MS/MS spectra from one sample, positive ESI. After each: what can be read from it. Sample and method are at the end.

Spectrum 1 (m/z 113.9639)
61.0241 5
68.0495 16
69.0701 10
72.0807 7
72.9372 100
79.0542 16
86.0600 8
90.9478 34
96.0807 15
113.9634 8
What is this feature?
Likely iron adduct ion: FeC2H4NO+. (p = 0.97). Retention time: 1.5 min.

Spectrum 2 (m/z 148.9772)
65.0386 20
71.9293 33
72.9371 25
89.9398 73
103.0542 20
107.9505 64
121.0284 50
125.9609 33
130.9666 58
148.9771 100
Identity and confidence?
Reads as inorganic or metal-containing ion. (p = 0.80). Retention time: 1.6 min.

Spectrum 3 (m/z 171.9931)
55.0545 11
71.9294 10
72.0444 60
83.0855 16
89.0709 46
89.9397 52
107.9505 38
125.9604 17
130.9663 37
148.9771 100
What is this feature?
Reads as inorganic or metal-containing ion. (p = 0.80). Retention time: 1.6 min.

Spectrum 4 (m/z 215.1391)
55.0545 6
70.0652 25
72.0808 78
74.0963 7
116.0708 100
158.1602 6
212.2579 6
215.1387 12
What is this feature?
Likely Valylproline, CC(C)C(N)C(=O)N1CCCC1C(=O)O or a close isomer (C10H18N2O3, [M+H]+). Likely class: Carboxylic acids and derivatives. (p = 0.76). Retention time: 1.7 min.
Peaks:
  215.1387: C10H19N2O3+ precursor
  116.0708: C5H10NO2+ loss of C5H9NO
  74.0963: C4H12N+ loss of C6H7NO3
  72.0808: C4H10N+ loss of C6H9NO3
  70.0652: C4H8N+ loss of C6H11NO3
  55.0545: C4H7+ loss of C6H12N2O3
Chance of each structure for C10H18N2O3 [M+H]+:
  Valylproline, CC(C)C(N)C(=O)N1CCCC1C(=O)O 0.76
  something else 0.24

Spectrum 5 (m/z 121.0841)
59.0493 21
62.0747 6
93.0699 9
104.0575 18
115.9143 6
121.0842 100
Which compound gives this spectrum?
Tentative composition C8H10N+. The selected precursor is its M+1 isotope peak. Retention time: 1.7 min.

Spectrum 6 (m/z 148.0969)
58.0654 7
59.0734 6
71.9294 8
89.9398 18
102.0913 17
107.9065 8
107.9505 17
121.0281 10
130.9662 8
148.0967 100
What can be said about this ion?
Composition C6H14NO3+; not identified further. This scan alone may not settle the call. Retention time: 1.8 min.

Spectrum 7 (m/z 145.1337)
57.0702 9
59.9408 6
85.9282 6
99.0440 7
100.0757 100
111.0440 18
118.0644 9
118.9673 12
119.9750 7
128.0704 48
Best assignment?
Ion C7H17N2O+, likely [M+H]+ of C7H16N2O; structure open. (p = 0.79). Retention time: 1.8 min.
Peaks:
  100.0757: C5H10NO+ loss of C2H7N
  57.0702: C4H9+ loss of C3H8N2O

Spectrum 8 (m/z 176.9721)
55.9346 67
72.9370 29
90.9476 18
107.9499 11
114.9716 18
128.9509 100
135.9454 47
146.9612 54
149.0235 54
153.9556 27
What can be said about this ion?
Reads as inorganic or metal-containing ion. (p = 0.80). Retention time: 1.8 min.

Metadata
Source: Homo sapiens
Mass spectrometer: Q Exactive
This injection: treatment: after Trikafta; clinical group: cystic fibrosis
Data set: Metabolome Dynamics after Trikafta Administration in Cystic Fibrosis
Tags: Cystic fibrosis, TRIKAFTA
Accession: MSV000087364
